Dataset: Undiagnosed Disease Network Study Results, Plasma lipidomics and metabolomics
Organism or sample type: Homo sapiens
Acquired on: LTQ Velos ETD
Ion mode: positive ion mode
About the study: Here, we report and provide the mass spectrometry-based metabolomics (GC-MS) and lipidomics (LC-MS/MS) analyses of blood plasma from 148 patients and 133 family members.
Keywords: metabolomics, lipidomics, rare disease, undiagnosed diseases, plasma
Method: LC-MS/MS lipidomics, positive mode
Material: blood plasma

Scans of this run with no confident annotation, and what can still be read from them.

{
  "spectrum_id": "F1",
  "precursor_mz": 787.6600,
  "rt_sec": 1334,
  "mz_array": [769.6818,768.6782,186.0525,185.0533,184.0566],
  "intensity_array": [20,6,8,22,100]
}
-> Ion formula probably C45H90N2O6P+. The selected precursor is its M+2 isotope peak.

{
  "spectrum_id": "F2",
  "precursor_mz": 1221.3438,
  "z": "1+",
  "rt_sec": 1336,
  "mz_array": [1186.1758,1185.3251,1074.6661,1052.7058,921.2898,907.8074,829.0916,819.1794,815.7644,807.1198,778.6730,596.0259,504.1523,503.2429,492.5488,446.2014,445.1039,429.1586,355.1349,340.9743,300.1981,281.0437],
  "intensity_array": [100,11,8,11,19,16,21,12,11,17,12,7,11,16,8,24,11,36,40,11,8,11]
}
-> Ion formula probably C62H61O26+.
Peak formulas, by exact mass: 281.0437: C16H9O5+; 355.1349: C24H19O3+; 429.1586: C16H29O13+; 445.1039: C11H25O18+; 503.2429: C31H35O6+; 504.1523: C39H20O+•; 807.1198: C41H27O18+; 1185.3251: C62H57O24+ (loss of 2 H2O)

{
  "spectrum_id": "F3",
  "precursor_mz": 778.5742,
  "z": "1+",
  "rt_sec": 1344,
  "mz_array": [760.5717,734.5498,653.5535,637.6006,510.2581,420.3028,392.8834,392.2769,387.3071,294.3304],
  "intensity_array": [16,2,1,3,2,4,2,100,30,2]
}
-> Ion formula probably C45H81NO7P+. A better scan would help confirm this.

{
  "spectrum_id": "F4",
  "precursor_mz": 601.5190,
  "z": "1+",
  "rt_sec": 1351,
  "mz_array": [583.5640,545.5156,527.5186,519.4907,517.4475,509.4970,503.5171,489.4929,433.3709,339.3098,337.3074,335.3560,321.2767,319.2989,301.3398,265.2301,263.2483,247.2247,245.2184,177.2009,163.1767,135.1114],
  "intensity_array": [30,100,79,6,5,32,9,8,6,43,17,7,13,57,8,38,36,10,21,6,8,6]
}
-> Ion formula probably C39H69O4+.

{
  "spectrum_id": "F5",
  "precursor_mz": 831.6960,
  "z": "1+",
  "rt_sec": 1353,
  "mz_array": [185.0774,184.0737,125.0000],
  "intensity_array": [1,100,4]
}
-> C47H96N2O7P+; most likely C47H95N2O7P as [M+H]+. No structure assigned.
Peak formulas, by exact mass: 125.0000: C2H6O4P+; 184.0737: C5H15NO4P+

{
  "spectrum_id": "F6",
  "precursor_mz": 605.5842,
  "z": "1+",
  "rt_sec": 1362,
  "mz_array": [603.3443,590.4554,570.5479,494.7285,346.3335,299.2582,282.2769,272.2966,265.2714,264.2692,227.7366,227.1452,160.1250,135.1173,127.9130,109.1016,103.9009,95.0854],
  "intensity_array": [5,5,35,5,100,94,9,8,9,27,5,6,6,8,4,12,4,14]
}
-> Likely inorganic or metal-containing ion. A better scan would help confirm this.

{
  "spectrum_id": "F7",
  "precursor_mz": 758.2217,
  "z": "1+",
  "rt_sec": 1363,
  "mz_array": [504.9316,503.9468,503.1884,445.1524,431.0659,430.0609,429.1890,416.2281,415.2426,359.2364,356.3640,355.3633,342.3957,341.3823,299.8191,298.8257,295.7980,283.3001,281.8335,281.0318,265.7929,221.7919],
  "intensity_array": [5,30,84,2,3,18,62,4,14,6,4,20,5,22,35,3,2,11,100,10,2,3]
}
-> Likely siloxane background ion. A better scan would help confirm this.

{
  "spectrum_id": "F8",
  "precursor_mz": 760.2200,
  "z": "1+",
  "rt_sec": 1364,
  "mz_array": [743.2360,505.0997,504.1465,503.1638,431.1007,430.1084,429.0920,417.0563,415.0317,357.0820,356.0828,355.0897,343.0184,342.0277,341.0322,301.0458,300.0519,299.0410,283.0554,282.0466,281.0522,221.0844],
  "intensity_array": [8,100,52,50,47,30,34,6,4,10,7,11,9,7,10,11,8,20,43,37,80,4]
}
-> Likely siloxane background ion. A better scan would help confirm this.

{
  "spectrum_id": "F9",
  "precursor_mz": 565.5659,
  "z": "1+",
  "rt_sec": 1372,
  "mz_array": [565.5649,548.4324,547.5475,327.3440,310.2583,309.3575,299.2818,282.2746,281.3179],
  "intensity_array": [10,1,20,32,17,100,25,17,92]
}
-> Composition C36H73N2O2+; not identified further. A better scan would help confirm this. Much of the strong signal is not assigned to this ion.

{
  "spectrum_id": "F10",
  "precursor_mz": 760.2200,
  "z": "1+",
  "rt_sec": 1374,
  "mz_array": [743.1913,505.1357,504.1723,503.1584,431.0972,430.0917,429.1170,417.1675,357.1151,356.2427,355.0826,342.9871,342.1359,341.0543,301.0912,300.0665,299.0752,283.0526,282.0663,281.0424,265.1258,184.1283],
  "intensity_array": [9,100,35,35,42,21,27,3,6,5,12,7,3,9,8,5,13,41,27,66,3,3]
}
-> Likely siloxane background ion. A better scan would help confirm this.

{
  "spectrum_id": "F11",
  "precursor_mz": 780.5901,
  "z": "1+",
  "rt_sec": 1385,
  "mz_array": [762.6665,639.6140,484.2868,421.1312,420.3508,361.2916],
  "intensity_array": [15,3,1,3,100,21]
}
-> Ion formula probably C45H83NO7P+. A better scan would help confirm this.

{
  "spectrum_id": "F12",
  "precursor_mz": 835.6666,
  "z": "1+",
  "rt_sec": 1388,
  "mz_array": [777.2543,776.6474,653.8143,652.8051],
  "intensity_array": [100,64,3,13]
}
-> Composition C47H93N2NaO6P+; not identified further. A better scan would help confirm this. Much of the strong signal is not assigned to this ion.

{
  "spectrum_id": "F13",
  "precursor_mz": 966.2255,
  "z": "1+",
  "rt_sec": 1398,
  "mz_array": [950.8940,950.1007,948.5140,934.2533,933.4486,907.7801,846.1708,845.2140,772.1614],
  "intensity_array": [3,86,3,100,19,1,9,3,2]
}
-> Likely siloxane background ion. A better scan would help confirm this.

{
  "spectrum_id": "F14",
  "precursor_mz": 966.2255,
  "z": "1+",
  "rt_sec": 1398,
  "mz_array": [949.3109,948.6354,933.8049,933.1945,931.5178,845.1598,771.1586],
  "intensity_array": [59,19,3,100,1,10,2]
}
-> Likely siloxane background ion. A better scan would help confirm this.

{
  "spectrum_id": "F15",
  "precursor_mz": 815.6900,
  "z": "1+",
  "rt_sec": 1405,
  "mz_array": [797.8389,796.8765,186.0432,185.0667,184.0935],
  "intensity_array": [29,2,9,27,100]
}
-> Ion formula probably C47H94N2O6P+. The selected precursor is its M+2 isotope peak.

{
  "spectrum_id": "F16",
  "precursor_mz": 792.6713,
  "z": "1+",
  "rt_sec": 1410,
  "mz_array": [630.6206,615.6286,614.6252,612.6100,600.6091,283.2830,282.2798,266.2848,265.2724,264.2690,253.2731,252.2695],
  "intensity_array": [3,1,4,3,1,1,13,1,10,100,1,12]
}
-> Probably HexCer 42:2;O2, C48H91NO8, as [M+H-H2O]+.
Peak formulas, by exact mass: 252.2695: C17H34N+; 264.2690: C18H34N+; 282.2798: C18H36NO+; 614.6252: C42H80NO+

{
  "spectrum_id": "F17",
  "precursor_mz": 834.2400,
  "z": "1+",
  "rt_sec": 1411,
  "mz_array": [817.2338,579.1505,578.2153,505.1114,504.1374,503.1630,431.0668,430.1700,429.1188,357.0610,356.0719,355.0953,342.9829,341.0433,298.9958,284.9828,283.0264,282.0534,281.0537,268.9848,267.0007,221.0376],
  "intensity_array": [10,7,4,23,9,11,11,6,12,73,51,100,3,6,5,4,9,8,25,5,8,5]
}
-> Likely siloxane background ion. A better scan would help confirm this.

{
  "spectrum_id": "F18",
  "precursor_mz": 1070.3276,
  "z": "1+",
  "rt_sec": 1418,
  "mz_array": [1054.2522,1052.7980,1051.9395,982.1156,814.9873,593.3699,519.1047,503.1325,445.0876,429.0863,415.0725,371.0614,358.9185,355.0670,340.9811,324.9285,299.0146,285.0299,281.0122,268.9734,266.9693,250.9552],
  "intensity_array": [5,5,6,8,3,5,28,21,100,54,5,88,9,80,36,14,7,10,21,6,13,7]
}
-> Likely siloxane background ion. A better scan would help confirm this.

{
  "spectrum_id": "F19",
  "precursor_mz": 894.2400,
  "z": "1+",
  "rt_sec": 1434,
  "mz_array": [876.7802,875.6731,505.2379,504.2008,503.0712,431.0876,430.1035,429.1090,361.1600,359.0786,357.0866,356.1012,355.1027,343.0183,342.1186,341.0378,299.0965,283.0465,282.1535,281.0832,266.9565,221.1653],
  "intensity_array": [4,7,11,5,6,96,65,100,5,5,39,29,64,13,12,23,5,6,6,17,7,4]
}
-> Likely siloxane background ion. A better scan would help confirm this.

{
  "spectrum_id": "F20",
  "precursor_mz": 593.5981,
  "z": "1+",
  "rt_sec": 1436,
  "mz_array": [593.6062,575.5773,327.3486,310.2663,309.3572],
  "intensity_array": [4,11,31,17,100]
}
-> Ion formula probably C38H77N2O2+. A better scan would help confirm this. Much of the strong signal is not assigned to this ion.

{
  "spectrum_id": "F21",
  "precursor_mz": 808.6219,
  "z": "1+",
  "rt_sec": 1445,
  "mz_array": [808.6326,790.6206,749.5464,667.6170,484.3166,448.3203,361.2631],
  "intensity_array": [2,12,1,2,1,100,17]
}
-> Composition C47H87NO7P+; not identified further. Likely class: Glycerophospholipids. A better scan would help confirm this.
Peak formulas, by exact mass: 361.2631: C22H35NO3+•; 448.3203: C23H47NO5P+

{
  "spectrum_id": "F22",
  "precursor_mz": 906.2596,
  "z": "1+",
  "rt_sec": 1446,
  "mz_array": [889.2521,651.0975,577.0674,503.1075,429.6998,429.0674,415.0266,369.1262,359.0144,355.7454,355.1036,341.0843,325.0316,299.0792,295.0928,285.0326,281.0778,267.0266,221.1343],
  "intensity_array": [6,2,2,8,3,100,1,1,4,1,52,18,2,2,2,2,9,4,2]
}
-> Likely siloxane background ion. A better scan would help confirm this.
